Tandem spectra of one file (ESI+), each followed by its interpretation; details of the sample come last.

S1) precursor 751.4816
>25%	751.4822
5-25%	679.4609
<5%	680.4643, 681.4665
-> Tentative composition C36H72NaO14+. This ion alone may not settle the call. RT 6.3 min.

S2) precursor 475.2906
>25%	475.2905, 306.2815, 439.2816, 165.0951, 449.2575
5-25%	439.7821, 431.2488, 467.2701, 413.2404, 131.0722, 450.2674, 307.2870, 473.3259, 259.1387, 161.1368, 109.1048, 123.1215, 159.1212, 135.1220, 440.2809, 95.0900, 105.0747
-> Unassigned. RT 6.3 min.

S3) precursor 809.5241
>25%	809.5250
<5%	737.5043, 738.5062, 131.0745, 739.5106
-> Tentative composition C39H78NaO15+. This ion alone may not settle the call. RT 6.6 min.

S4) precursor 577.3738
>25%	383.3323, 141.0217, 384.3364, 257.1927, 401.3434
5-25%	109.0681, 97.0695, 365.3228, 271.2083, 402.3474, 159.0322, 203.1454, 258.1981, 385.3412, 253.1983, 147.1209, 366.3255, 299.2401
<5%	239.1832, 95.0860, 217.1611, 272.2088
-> Likely formula C33H52O8 ([M+H]+, ion C33H53O8+). RT 6.5 min.
Peak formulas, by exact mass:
  95.0860 = C7H11+
  203.1454 = C14H19O+
  217.1611 = C15H21O+
  253.1983 = C19H25+
  257.1927 = C18H25O+
  271.2083 = C19H27O+
  299.2401 = C21H31O+
  365.3228 = C27H41+
  383.3323 = C27H43O+
  401.3434 = C27H45O2+

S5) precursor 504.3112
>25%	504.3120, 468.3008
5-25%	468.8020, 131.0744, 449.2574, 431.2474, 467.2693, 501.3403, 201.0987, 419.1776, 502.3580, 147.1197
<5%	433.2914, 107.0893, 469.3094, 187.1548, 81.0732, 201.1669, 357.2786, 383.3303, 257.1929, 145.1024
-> No annotation. RT 6.5 min.

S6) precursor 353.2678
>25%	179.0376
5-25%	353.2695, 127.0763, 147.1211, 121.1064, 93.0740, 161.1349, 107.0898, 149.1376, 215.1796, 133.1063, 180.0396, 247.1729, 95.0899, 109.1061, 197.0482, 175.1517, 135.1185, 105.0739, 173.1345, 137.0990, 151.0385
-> Tentative composition C21H37O4+. This scan alone may not settle the call. Much of the strong signal is not assigned to this ion. RT 6.4 min.

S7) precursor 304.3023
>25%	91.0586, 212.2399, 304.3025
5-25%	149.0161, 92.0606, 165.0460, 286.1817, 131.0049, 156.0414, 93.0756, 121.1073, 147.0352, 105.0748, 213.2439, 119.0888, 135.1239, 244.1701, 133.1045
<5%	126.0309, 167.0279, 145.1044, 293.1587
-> Composition C21H38N+; not identified further. This scan alone may not settle the call. RT 6.5 min.

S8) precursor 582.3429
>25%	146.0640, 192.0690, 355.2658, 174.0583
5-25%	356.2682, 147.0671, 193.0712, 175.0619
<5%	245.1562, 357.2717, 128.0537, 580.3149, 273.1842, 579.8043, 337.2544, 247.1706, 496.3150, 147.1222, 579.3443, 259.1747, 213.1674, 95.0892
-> Composition C34H48NO7+; not identified further. This scan alone may not settle the call. Much of the strong signal is not assigned to this ion. RT 6.2 min.

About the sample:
Organism or sample type: Mus musculus
MS platform: impact
Treatment: Trypanosoma cruzi infection (CL+Luc)
Extract: 50% methanol
Infection phase: post
Health: Chagas disease (infected)
Time: day 3 post-infection
Method: LC-MS C18 positive ESI, maXis Impact
Latitude and longitude as deposited: 32.84 N, 117.26 W
Material: feces
